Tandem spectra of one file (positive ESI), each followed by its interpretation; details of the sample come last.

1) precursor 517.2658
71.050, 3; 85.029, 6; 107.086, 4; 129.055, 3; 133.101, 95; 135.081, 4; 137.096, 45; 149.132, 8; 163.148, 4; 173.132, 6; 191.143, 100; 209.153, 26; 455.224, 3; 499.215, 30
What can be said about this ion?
[M+H]+ of C25H40O11; a weak lead is Gusanlungionoside A, CC1=CC(=O)CC(C)(C)C1C=CC(C)OC1OC(CO)C(O)C(O)C1OC1OC(C)C(O)C(O)C1O or something close to it. Likely class: Fatty Acyls. Estimated probability 0.51. Eluted at 275 s.
Fragment ions: 85.029: C4H5O2+; 107.086: C8H11+; 133.101: C10H13+; 135.081: C9H11O+; 137.096: C9H13O+; 149.132: C11H17+; 173.132: C13H17+; 191.143: C13H19O+; 209.153: C13H21O2+
Structure candidates for C25H40O11 [M+H]+, most likely first: 0.06 Gusanlungionoside A, CC1=CC(=O)CC(C)(C)C1C=CC(C)OC1OC(CO)C(O)C(O)C1OC1OC(C)C(O)C(O)C1O; 0.04 Eriojaposide B, CC1=CC(=O)CC(C)(C)C1C=CC(C)OC1OC(COC2OC(C)C(O)C(O)C2O)C(O)C(O)C1O; 0.90 something else

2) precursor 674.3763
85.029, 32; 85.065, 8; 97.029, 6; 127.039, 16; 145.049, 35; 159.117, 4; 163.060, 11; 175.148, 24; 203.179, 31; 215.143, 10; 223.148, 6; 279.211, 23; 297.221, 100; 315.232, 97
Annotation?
[M+NH4]+ of C33H52O13; a weak lead is Carumbelloside I, CC(=O)C1CCC2(O)C3CC=C4CC(OC5OC(COC6OC(CO)C(O)C(O)C6O)C(O)C(O)C5O)CCC4(C)C3CCC12C or something close to it. Likely class: Steroids and steroid derivatives. Estimated probability 0.51. Eluted at 275 s.
Fragment ions: 85.029: C4H5O2+; 85.065: C5H9O+; 97.029: C5H5O2+; 163.060: C6H11O5+; 175.148: C13H19+; 203.179: C15H23+; 215.143: C15H19O+; 223.148: C17H19+; 279.211: C21H27+; 297.221: C21H29O+; 315.232: C21H31O2+
Structure candidates for C33H52O13 [M+NH4]+, most likely first: 0.18 Carumbelloside I, CC(=O)C1CCC2(O)C3CC=C4CC(OC5OC(COC6OC(CO)C(O)C(O)C6O)C(O)C(O)C5O)CCC4(C)C3CCC12C; 0.16 CC(=O)C1CCC2(O)C3CC=C4CC(OC5OC(CO)C(OC6OC(CO)C(O)C(O)C6O)C(O)C5O)CCC4(C)C3CCC12C; 0.66 something else

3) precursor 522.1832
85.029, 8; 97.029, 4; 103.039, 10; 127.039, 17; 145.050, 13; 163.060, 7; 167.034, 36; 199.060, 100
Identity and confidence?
Tentative composition C21H32NO14+. Estimated probability 0.68. Eluted at 277 s.
Fragment ions: 85.029: C4H5O2+; 103.039: C4H7O3+; 163.060: C6H11O5+; 167.034: C8H7O4+; 199.060: C9H11O5+

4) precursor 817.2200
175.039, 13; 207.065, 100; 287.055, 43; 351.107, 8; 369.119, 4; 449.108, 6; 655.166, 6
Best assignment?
[M+H]+ of C38H40O20; a weak lead is COc1cc(C=CC(=O)OCC2OC(Oc3cc(O)c4c(=O)c(OC5OC(CO)C(O)C(O)C5O)c(-c5ccc(O)cc5)oc4c3)C(O)C(O)C2O)cc(OC)c1O or something close to it. Likely class: Flavonoids. Estimated probability 0.53. Eluted at 278 s.
Fragment ions: 175.039: C10H7O3+; 207.065: C11H11O4+; 287.055: C15H11O6+; 351.107: C17H19O8+; 369.119: C17H21O9+; 449.108: C21H21O11+; 655.166: C32H31O15+
Structure candidates for C38H40O20 [M+H]+, most likely first: 0.24 COc1cc(C=CC(=O)OCC2OC(Oc3cc(O)c4c(=O)c(OC5OC(CO)C(O)C(O)C5O)c(-c5ccc(O)cc5)oc4c3)C(O)C(O)C2O)cc(OC)c1O; 0.13 COc1cc(C=CC(=O)OCC2OC(Oc3ccc(-c4oc5cc(O)cc(O)c5c(=O)c4OC4OC(CO)C(O)C(O)C4O)cc3)C(O)C(O)C2O)cc(OC)c1O; 0.10 COc1cc(C=CC(=O)OC2C(COC3OC(CO)C(O)C(O)C3O)OC(Oc3cc4c(O)cc(=O)cc-4oc3-c3ccc(O)c(O)c3)C(O)C2O)cc(OC)c1O; 0.09 COc1cc(C=CC(=O)OCC2OC(Oc3c(-c4ccc(O)cc4)oc4cc(OC5OC(CO)C(O)C(O)C5O)cc(O)c4c3=O)C(O)C(O)C2O)cc(OC)c1O; 0.05 COc1cc(C=CC(=O)OC2C(Oc3c(-c4ccc(OC5OC(CO)C(O)C(O)C5O)cc4)oc4cc(O)cc(O)c4c3=O)OC(CO)C(O)C2O)cc(OC)c1O; 0.39 something else

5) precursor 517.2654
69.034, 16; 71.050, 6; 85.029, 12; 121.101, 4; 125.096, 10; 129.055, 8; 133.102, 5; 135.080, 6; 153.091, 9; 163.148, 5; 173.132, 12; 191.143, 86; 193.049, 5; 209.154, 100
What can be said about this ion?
[M+H]+ of C25H40O11; a weak lead is Eriojaposide B, CC1=CC(=O)CC(C)(C)C1C=CC(C)OC1OC(COC2OC(C)C(O)C(O)C2O)C(O)C(O)C1O or something close to it. Likely class: Fatty Acyls. Estimated probability 0.51. Eluted at 279 s.
Fragment ions: 69.034: C4H5O+; 71.050: C4H7O+; 85.029: C4H5O2+; 121.101: C9H13+; 125.096: C8H13O+; 129.055: C6H9O3+; 133.102: C10H13+; 135.080: C9H11O+; 153.091: C9H13O2+; 163.148: C12H19+; 173.132: C13H17+; 191.143: C13H19O+; 193.049: C10H9O4+; 209.154: C13H21O2+

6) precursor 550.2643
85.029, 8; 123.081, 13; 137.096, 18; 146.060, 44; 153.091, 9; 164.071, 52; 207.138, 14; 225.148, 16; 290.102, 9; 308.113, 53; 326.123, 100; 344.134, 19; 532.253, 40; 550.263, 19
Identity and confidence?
Tentative composition C28H40NO10+. Estimated probability 0.83. Eluted at 281 s.
Fragment ions: 85.029: C4H5O2+; 123.081: C8H11O+; 137.096: C9H13O+; 146.060: C9H8NO+; 153.091: C9H13O2+; 164.071: C9H10NO2+; 207.138: C13H19O2+; 225.148: C13H21O3+; 290.102: C15H16NO5+; 308.113: C15H18NO6+; 326.123: C15H20NO7+; 344.134: C15H22NO8+; 532.253: C28H38NO9+ (loss of H2O); 550.263: C28H40NO10+ (precursor)

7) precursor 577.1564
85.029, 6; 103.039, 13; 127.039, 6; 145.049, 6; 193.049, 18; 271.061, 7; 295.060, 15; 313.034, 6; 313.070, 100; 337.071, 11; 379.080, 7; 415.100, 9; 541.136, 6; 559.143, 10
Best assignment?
[M+H]+ of C27H28O14; a weak lead is Vitexin 6''-(3-hydroxy-3-methylglutarate), CC(O)(CC(=O)O)CC(=O)OCC1OC(c2c(O)cc(O)c3c(=O)cc(-c4ccc(O)cc4)oc23)C(O)C(O)C1O or something close to it. Likely class: Flavonoids. Estimated probability 0.51. Eluted at 281 s.
Fragment ions: 85.029: C4H5O2+; 103.039: C4H7O3+; 193.049: C10H9O4+; 271.061: C15H11O5+; 295.060: C17H11O5+; 313.034: C16H9O7+; 313.070: C17H13O6+; 337.071: C19H13O6+; 379.080: C21H15O7+; 541.136: C27H25O12+ (loss of 2 H2O); 559.143: C27H27O13+ (loss of H2O)
Structure candidates for C27H28O14 [M+H]+, most likely first: 0.34 Vitexin 6''-(3-hydroxy-3-methylglutarate), CC(O)(CC(=O)O)CC(=O)OCC1OC(c2c(O)cc(O)c3c(=O)cc(-c4ccc(O)cc4)oc23)C(O)C(O)C1O; 0.66 something else

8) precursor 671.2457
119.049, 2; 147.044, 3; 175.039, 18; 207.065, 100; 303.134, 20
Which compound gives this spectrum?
Tentative composition C33H39N2O13+. Another ion of the same compound would help confirm this. Estimated probability 0.64. Eluted at 281 s.
Fragment ions: 175.039: C10H7O3+; 207.065: C11H11O4+; 303.134: C16H19N2O4+

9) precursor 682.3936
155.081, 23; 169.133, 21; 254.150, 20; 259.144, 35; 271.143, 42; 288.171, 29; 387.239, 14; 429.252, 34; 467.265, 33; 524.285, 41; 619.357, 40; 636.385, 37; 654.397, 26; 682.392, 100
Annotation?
Neutral losses: CO to 654.397. Eluted at 282 s.

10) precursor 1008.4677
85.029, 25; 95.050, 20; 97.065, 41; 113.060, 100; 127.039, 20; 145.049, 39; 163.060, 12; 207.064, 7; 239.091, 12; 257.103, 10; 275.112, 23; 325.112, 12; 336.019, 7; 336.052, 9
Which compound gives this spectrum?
Ion C46H74NO23+, likely [M+NH4]+ of C46H70O23; structure open. Estimated probability 0.85. Eluted at 283 s.
Fragment ions: 85.029: C4H5O2+; 95.050: C6H7O+; 97.065: C6H9O+; 113.060: C6H9O2+; 163.060: C6H11O5+; 239.091: C12H15O5+; 257.103: C12H17O6+; 275.112: C12H19O7+; 325.112: C22H15NO2+•; 336.019: C10H10NO12+; 336.052: C18H10NO6+

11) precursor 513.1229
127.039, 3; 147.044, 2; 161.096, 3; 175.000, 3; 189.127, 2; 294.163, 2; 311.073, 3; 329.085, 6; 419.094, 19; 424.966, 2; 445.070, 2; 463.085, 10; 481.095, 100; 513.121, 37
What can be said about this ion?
Formula candidates: C16H26N4O13P+ (88% of fragment height). Eluted at 284 s.

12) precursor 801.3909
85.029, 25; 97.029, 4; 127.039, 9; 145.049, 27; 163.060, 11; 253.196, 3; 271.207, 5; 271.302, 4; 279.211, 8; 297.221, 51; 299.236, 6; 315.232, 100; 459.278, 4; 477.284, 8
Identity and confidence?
Ion C39H61O17+, likely [M+H]+ of C39H60O17; structure open. Likely class: Steroids and steroid derivatives. Estimated probability 0.72. Eluted at 289 s.
Fragment ions: 85.029: C4H5O2+; 97.029: C5H5O2+; 163.060: C6H11O5+; 271.207: C19H27O+; 279.211: C21H27+; 297.221: C21H29O+; 299.236: C21H31O+; 315.232: C21H31O2+; 477.284: C27H41O7+
Structure candidates for C39H60O17 [M+H]+, most likely first: 0.07 CC(=O)C1=CCC2C3CC=C4CC(OC5OC(CO)C(O)C(OC6OC(CO)C(O)C(O)C6O)C5OC5OC(CO)C(O)C(O)C5O)CCC4(C)C3CCC12C (in silico); 0.03 CC(=O)C1=CCC2C3CC=C4CC(OC5OC(COC6OC(CO)C(O)C(O)C6O)C(O)C(O)C5OC5OC(CO)C(O)C(O)C5O)CCC4(C)C3CCC12C (in silico); 0.90 something else

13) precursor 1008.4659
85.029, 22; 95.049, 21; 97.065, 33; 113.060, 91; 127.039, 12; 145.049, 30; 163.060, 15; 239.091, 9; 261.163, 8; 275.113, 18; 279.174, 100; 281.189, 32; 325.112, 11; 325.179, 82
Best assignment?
Ion C46H74NO23+, likely [M+NH4]+ of C46H70O23; structure open. Estimated probability 0.85. Eluted at 289 s.
Fragment ions: 85.029: C4H5O2+; 95.049: C6H7O+; 97.065: C6H9O+; 113.060: C6H9O2+; 163.060: C6H11O5+; 239.091: C12H15O5+; 261.163: C20H21+; 275.113: C12H19O7+; 279.174: C20H23O+; 281.189: C20H25O+; 325.112: C12H21O10+; 325.179: C21H25O3+

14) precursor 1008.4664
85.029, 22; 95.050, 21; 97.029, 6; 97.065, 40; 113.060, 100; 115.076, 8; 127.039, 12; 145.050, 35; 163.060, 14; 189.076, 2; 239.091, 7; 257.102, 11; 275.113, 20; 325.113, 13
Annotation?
Ion C46H74NO23+, likely [M+NH4]+ of C46H70O23; structure open. Estimated probability 0.86. Eluted at 292 s.
Fragment ions: 85.029: C4H5O2+; 95.050: C6H7O+; 97.029: C5H5O2+; 97.065: C6H9O+; 113.060: C6H9O2+; 115.076: C6H11O2+; 163.060: C6H11O5+; 239.091: C12H15O5+; 257.102: C12H17O6+; 275.113: C12H19O7+; 325.113: C12H21O10+

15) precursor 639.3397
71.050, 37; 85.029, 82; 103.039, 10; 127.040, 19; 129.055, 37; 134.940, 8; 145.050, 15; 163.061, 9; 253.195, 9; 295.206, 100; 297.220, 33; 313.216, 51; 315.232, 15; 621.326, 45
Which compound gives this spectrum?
Tentative composition C33H51O12+. This scan alone may not settle the call. Estimated probability 0.76. Eluted at 292 s.
Fragment ions: 71.050: C4H7O+; 85.029: C4H5O2+; 103.039: C4H7O3+; 129.055: C6H9O3+; 163.061: C6H11O5+; 253.195: C19H25+; 295.206: C21H27O+; 297.220: C21H29O+; 313.216: C21H29O2+; 315.232: C21H31O2+; 621.326: C33H49O11+ (loss of H2O)

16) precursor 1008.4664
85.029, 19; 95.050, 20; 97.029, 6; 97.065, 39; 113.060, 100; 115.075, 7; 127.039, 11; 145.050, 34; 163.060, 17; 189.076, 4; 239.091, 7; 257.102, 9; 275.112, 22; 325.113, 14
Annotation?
Ion C46H74NO23+, likely [M+NH4]+ of C46H70O23; structure open. Estimated probability 0.86. Eluted at 293 s.
Fragment ions: 85.029: C4H5O2+; 95.050: C6H7O+; 97.029: C5H5O2+; 97.065: C6H9O+; 113.060: C6H9O2+; 115.075: C6H11O2+; 163.060: C6H11O5+; 189.076: C8H13O5+; 239.091: C12H15O5+; 257.102: C12H17O6+; 275.112: C12H19O7+; 325.113: C12H21O10+

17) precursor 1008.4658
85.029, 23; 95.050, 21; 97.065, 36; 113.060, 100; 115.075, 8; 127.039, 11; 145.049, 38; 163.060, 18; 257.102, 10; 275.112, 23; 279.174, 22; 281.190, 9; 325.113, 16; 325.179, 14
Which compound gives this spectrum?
Ion C46H74NO23+, likely [M+NH4]+ of C46H70O23; structure open. Estimated probability 0.87. Eluted at 296 s.
Fragment ions: 85.029: C4H5O2+; 95.050: C6H7O+; 97.065: C6H9O+; 113.060: C6H9O2+; 115.075: C6H11O2+; 163.060: C6H11O5+; 257.102: C12H17O6+; 275.112: C12H19O7+; 279.174: C20H23O+; 281.190: C20H25O+; 325.113: C12H21O10+; 325.179: C21H25O3+

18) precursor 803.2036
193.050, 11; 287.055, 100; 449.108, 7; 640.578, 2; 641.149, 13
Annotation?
Ion C37H39O20+, likely [M]+ of C37H39O20; structure open. Likely class: Flavonoids. Estimated probability 0.71. Eluted at 296 s.
Fragment ions: 193.050: C10H9O4+; 287.055: C15H11O6+; 449.108: C21H21O11+; 641.149: C31H29O15+
Structure candidates for C37H39O20 [M]+, most likely first: 0.06 COc1cc(C=CC(=O)OCC2OC(Oc3cc4c(OC5OC(CO)C(O)C(O)C5O)cc(O)cc4[o+]c3-c3ccc(O)c(O)c3)C(O)C(O)C2O)cc(O)c1O (in silico); 0.04 COc1cc(C=CC(=O)OCC2OC(Oc3cc(O)cc4[o+]c(-c5ccc(O)c(O)c5)c(OC5OC(CO)C(O)C(O)C5O)cc34)C(O)C(O)C2O)cc(O)c1O (in silico); 0.90 something else

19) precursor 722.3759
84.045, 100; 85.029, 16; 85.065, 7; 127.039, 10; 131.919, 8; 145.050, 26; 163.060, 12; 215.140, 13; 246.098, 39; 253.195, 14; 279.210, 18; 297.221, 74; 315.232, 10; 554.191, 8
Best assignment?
By mass alone: 85.065 C5H9O+, 85.029 C4H5O2+, 84.045 C4H6NO+. Possible markers: 84.045 (glutamate or glutamine fragment). Eluted at 297 s.

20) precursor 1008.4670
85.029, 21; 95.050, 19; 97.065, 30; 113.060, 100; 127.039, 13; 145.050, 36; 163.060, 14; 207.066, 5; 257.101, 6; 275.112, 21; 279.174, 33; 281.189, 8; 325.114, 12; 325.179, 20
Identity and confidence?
Ion C46H74NO23+, likely [M+NH4]+ of C46H70O23; structure open. Estimated probability 0.87. Eluted at 297 s.
Fragment ions: 85.029: C4H5O2+; 95.050: C6H7O+; 97.065: C6H9O+; 113.060: C6H9O2+; 163.060: C6H11O5+; 207.066: C11H11O4+; 275.112: C12H19O7+; 279.174: C20H23O+; 281.189: C20H25O+; 325.114: C12H21O10+; 325.179: C21H25O3+

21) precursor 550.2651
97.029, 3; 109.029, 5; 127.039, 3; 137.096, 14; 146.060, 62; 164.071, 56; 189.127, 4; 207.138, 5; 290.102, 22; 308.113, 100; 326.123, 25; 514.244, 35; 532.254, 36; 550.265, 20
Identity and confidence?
Tentative composition C28H40NO10+. Estimated probability 0.83. Eluted at 297 s.
Fragment ions: 109.029: C6H5O2+; 137.096: C9H13O+; 146.060: C9H8NO+; 164.071: C9H10NO2+; 207.138: C13H19O2+; 290.102: C15H16NO5+; 308.113: C15H18NO6+; 326.123: C15H20NO7+; 514.244: C28H36NO8+ (loss of 2 H2O); 532.254: C28H38NO9+ (loss of H2O); 550.265: C28H40NO10+ (precursor)

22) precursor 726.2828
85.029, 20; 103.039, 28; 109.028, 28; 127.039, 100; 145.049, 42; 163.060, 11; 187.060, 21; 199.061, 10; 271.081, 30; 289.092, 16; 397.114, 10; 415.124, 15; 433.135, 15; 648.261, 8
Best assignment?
Formula candidates: C30H48NO19+ (90% of fragment height). The first would be C30H44O19 as [M+NH4]+. Under C30H48NO19+: main product ions: 433.135 C18H25O12+, 415.124 C18H23O11+, 397.114 C18H21O10+, 289.092 C12H17O8+, 271.081 C12H15O7+, 199.061 C9H11O5+, 187.060 C8H11O5+, 163.060 C6H11O5+, 109.028 C6H5O2+, 103.039 C4H7O3+, 85.029 C4H5O2+. Eluted at 297 s.

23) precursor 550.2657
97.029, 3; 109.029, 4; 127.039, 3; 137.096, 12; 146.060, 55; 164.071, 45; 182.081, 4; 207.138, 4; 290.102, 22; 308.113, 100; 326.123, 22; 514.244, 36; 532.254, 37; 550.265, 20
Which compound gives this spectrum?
Tentative composition C28H40NO10+. Estimated probability 0.83. Eluted at 298 s.
Fragment ions: 109.029: C6H5O2+; 137.096: C9H13O+; 146.060: C9H8NO+; 164.071: C9H10NO2+; 207.138: C13H19O2+; 290.102: C15H16NO5+; 308.113: C15H18NO6+; 326.123: C15H20NO7+; 514.244: C28H36NO8+ (loss of 2 H2O); 532.254: C28H38NO9+ (loss of H2O); 550.265: C28H40NO10+ (precursor)

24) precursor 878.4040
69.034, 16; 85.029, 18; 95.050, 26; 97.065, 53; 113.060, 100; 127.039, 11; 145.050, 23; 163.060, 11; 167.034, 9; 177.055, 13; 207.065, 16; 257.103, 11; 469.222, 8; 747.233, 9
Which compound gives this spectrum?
Tentative composition C40H64NO20+. Another ion of the same compound would help confirm this. Estimated probability 0.67. Eluted at 298 s.
Fragment ions: 69.034: C4H5O+; 85.029: C4H5O2+; 95.050: C6H7O+; 97.065: C6H9O+; 113.060: C6H9O2+; 163.060: C6H11O5+; 167.034: C8H7O4+; 177.055: C10H9O3+; 207.065: C11H11O4+; 257.103: C12H17O6+; 469.222: C27H33O7+

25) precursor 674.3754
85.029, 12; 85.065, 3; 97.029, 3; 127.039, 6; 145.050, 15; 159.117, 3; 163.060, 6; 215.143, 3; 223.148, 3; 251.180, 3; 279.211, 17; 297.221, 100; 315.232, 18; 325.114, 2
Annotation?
[M+NH4]+ of C33H52O13; a weak lead is Carumbelloside I, CC(=O)C1CCC2(O)C3CC=C4CC(OC5OC(COC6OC(CO)C(O)C(O)C6O)C(O)C(O)C5O)CCC4(C)C3CCC12C or something close to it. Likely class: Steroids and steroid derivatives. Estimated probability 0.52. Eluted at 299 s.
Fragment ions: 85.029: C4H5O2+; 163.060: C6H11O5+; 279.211: C21H27+; 297.221: C21H29O+; 315.232: C21H31O2+
Structure candidates for C33H52O13 [M+NH4]+, most likely first: 0.19 Carumbelloside I, CC(=O)C1CCC2(O)C3CC=C4CC(OC5OC(COC6OC(CO)C(O)C(O)C6O)C(O)C(O)C5O)CCC4(C)C3CCC12C; 0.16 CC(=O)C1CCC2(O)C3CC=C4CC(OC5OC(CO)C(OC6OC(CO)C(O)C(O)C6O)C(O)C5O)CCC4(C)C3CCC12C; 0.65 something else

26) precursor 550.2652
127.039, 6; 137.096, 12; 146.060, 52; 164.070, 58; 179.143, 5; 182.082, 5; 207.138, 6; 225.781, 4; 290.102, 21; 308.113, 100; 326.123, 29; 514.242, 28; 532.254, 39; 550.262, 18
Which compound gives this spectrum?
Tentative composition C28H40NO10+. Estimated probability 0.83. Eluted at 299 s.
Fragment ions: 137.096: C9H13O+; 146.060: C9H8NO+; 164.070: C9H10NO2+; 179.143: C12H19O+; 182.082: C9H12NO3+; 207.138: C13H19O2+; 290.102: C15H16NO5+; 308.113: C15H18NO6+; 326.123: C15H20NO7+; 514.242: C28H36NO8+ (loss of 2 H2O); 532.254: C28H38NO9+ (loss of H2O); 550.262: C28H40NO10+ (precursor)

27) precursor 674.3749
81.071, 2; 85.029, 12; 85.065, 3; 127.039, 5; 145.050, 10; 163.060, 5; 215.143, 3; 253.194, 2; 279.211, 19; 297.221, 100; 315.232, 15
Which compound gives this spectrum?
[M+NH4]+ of C33H52O13; a weak lead is Carumbelloside I, CC(=O)C1CCC2(O)C3CC=C4CC(OC5OC(COC6OC(CO)C(O)C(O)C6O)C(O)C(O)C5O)CCC4(C)C3CCC12C or something close to it. Likely class: Steroids and steroid derivatives. Estimated probability 0.52. Eluted at 301 s.
Fragment ions: 85.029: C4H5O2+; 163.060: C6H11O5+; 279.211: C21H27+; 297.221: C21H29O+; 315.232: C21H31O2+
Structure candidates for C33H52O13 [M+NH4]+, most likely first: 0.19 Carumbelloside I, CC(=O)C1CCC2(O)C3CC=C4CC(OC5OC(COC6OC(CO)C(O)C(O)C6O)C(O)C(O)C5O)CCC4(C)C3CCC12C; 0.16 CC(=O)C1CCC2(O)C3CC=C4CC(OC5OC(CO)C(OC6OC(CO)C(O)C(O)C6O)C(O)C5O)CCC4(C)C3CCC12C; 0.65 something else

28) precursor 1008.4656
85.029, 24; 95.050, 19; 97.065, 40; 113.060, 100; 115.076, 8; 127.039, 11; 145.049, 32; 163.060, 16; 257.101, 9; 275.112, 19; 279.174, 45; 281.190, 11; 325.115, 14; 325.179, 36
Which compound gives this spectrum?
Ion C46H74NO23+, likely [M+NH4]+ of C46H70O23; structure open. Estimated probability 0.87. Eluted at 302 s.
Fragment ions: 85.029: C4H5O2+; 95.050: C6H7O+; 97.065: C6H9O+; 113.060: C6H9O2+; 115.076: C6H11O2+; 163.060: C6H11O5+; 257.101: C12H17O6+; 275.112: C12H19O7+; 279.174: C20H23O+; 281.190: C20H25O+; 325.115: C12H21O10+; 325.179: C21H25O3+

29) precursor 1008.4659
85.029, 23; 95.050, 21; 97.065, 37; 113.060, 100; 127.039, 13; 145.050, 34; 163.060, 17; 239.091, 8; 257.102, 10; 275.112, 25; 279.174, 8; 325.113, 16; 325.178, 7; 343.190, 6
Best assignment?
Ion C46H74NO23+, likely [M+NH4]+ of C46H70O23; structure open. Estimated probability 0.87. Eluted at 304 s.
Fragment ions: 85.029: C4H5O2+; 95.050: C6H7O+; 97.065: C6H9O+; 113.060: C6H9O2+; 163.060: C6H11O5+; 239.091: C12H15O5+; 257.102: C12H17O6+; 275.112: C12H19O7+; 279.174: C20H23O+; 325.113: C12H21O10+; 343.190: C21H27O4+

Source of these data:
Organism or sample type: Huernia zebrina
Acquired on: Orbitrap Fusion
Setting: botanical garden, adult live plants
Material: leaf
Data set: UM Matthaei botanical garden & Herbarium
